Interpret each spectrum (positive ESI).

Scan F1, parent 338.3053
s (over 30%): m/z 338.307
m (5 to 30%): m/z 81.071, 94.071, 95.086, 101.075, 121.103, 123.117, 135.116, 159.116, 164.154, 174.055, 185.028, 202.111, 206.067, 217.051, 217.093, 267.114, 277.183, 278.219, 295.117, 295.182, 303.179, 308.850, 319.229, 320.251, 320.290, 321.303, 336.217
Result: Fragments with one fitting formula: 135.116 C10H15+, 95.086 C7H11+. No confident formula. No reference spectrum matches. RT = 306 s

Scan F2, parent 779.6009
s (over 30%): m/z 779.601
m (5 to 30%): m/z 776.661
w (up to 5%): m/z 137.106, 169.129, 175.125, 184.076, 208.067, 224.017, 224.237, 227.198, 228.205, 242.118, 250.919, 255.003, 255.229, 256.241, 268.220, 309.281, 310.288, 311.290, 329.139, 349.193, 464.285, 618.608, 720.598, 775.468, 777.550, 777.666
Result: Fragments with one fitting formula: 137.106 C8H13N2+. No confident formula. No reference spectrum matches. RT = 604 s

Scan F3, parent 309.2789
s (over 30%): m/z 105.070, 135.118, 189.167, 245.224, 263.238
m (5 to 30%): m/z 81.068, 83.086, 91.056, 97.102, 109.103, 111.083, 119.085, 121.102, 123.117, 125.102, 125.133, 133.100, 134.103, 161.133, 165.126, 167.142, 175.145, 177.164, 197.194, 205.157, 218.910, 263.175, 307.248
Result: The ion is C20H37O2+. Some main peaks are unassigned, so the spectrum may be mixed. RT = 381 s

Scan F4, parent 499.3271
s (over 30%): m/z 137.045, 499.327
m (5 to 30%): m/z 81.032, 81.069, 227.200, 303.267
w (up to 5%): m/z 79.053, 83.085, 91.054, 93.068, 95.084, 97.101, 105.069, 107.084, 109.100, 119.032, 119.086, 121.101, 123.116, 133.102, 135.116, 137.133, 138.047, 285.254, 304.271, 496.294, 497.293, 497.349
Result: Fragments with one fitting formula: 137.045 C5H5N4O+, 121.101 C9H13+, 81.069 C6H9+. No confident formula. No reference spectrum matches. RT = 352 s

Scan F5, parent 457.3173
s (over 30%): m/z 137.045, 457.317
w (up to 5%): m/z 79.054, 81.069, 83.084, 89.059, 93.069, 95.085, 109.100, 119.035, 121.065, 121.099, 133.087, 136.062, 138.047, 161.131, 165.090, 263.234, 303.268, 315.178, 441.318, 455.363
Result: Best ion formula, uncertain: C26H41N4O3+. Estimated probability 0.56. RT = 323 s.
Peak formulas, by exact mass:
457.317: C26H41N4O3+ precursor
137.045: C5H5N4O+

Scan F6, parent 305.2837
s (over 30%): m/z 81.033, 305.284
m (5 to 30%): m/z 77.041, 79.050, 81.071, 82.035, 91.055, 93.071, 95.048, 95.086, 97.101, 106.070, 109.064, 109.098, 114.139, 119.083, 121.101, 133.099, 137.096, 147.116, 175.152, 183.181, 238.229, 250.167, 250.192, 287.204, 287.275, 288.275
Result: Best ion formula, uncertain: C21H37O+. Estimated probability 0.90. RT = 421 s.
Peak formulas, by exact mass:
305.284: C21H37O+ precursor
147.116: C11H15+
137.096: C9H13O+
121.101: C9H13+
109.064: C7H9O+
97.101: C7H13+
95.086: C7H11+
91.055: C7H7+
81.033: C5H5O+

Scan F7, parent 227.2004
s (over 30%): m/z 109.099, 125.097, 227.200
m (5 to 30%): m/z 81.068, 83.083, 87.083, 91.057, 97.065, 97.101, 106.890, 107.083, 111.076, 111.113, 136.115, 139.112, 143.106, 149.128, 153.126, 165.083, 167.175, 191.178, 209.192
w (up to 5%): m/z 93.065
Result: The ion is C14H27O2+. RT = 330 s

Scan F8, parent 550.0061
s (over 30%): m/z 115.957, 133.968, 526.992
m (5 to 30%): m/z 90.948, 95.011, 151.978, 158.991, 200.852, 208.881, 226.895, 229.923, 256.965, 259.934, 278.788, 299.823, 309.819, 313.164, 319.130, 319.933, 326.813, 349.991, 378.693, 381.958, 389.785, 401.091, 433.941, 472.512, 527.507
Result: Likely inorganic or metal-containing ion. Estimated probability 0.65. RT = 623 s

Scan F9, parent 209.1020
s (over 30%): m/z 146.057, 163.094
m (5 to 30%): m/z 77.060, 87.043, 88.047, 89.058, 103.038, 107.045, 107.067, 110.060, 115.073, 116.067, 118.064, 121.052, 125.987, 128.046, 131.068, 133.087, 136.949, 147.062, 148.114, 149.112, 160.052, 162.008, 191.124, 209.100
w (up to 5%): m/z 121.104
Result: Best ion formula, uncertain: C8H17O6+. Estimated probability 0.77. RT = 53 s.
Peak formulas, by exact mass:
209.100: C8H17O6+ precursor
103.038: C4H7O3+
87.043: C4H7O2+
77.060: C3H9O2+

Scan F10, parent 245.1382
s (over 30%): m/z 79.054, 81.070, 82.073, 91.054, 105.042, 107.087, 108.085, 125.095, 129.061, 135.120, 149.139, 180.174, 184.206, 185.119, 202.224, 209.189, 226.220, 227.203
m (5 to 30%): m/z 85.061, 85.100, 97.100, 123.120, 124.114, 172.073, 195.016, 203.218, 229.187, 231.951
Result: Best ion formula, uncertain: C12H21O5+. RT = 253 s

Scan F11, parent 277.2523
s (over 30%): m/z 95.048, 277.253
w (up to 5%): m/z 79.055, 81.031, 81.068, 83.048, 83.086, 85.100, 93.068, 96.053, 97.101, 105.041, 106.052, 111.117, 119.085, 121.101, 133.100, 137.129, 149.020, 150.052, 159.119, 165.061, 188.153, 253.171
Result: Ranked ion formulas (unconfirmed): C19H33O+ (41% of fragment height). Under C19H33O+: fragments: 95.048 C6H7O+, 79.055 C6H7+. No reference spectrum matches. RT = 393 s

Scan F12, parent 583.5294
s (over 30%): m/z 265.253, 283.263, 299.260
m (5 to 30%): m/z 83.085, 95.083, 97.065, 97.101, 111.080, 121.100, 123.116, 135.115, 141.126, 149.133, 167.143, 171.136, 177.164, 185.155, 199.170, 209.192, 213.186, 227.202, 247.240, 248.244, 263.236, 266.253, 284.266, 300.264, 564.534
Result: Best ion formula, uncertain: C36H71O5+. This ion alone may not settle the call. RT = 545 s

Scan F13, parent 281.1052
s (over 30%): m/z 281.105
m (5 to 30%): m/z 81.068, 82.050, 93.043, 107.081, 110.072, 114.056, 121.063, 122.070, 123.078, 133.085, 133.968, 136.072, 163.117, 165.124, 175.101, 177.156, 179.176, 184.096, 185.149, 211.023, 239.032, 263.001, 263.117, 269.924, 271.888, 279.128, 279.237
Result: Fragments with one fitting formula: 122.070 C6H8N3+. No confident formula. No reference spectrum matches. RT = 77 s

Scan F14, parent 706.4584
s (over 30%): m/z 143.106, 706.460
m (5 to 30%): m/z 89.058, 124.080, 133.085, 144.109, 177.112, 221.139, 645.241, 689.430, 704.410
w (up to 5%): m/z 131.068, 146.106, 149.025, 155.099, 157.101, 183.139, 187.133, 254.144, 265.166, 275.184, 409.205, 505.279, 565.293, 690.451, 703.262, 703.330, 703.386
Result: Mass differences fit NH3 to 689.430. Fragments with one fitting formula: 143.106 C8H15O2+. No confident formula. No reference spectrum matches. RT = 204 s

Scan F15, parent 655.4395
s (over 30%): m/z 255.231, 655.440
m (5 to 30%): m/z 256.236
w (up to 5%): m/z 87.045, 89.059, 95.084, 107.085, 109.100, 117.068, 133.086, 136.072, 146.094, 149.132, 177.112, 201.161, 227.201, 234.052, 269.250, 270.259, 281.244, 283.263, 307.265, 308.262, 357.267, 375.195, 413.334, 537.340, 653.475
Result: Best ion formula, uncertain: C34H64NaO10+. Estimated probability 0.52. RT = 385 s.
Peak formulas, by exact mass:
655.440: C34H64NaO10+ precursor
255.231: C16H31O2+

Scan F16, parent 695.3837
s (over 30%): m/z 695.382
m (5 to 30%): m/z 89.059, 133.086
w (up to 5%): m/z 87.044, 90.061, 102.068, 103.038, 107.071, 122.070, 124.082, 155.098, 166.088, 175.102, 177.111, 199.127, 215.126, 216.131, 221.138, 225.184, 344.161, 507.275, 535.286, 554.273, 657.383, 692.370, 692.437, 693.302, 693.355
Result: Ion C31H60NaO15+, likely [M+Na]+ of C31H60O15; structure open. This ion alone may not settle the call. Estimated probability 0.81. RT = 186 s.
Peak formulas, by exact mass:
695.382: C31H60NaO15+ precursor
507.275: C22H44NaO11+
225.184: C14H25O2+
221.138: C10H21O5+
215.126: C11H19O4+
177.111: C8H17O4+
133.086: C6H13O3+
103.038: C4H7O3+
89.059: C4H9O2+
87.044: C4H7O2+

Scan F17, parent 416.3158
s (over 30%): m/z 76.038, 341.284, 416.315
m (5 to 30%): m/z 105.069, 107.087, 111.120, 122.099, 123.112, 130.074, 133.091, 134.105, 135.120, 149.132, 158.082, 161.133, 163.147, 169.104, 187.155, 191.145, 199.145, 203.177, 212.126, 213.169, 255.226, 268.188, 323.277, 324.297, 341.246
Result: The ion is C26H42NO3+. RT = 594 s

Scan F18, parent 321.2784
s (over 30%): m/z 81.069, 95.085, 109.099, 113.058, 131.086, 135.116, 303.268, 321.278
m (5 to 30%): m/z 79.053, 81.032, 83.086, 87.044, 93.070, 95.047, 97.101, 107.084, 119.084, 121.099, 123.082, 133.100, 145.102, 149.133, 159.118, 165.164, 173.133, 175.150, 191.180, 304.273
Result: Tentatively the lipid FA 21:3 (C21H36O2, [M+H]+). Estimated probability 0.56. RT = 392 s.
Peak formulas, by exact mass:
321.278: C21H37O2+ precursor
303.268: C21H35O+ (H2O lost)
165.164: C12H21+
135.116: C10H15+
131.086: C10H11+
119.084: C9H11+
113.058: C6H9O2+
97.101: C7H13+
95.085: C7H11+
93.070: C7H9+
87.044: C4H7O2+
83.086: C6H11+
81.069: C6H9+

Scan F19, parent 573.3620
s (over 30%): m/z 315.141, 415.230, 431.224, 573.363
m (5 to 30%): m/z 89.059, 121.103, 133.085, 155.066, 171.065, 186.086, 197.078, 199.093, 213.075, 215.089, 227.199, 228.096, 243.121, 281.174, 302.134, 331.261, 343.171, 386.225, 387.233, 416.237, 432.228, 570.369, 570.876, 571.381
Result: Fragments with one fitting formula: 133.085 C6H13O3+, 89.059 C4H9O2+. No confident formula. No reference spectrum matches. RT = 374 s

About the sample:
Species: Homo sapiens
MS platform: maXis
Run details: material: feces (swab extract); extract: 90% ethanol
Data set: AMG 500 09202016
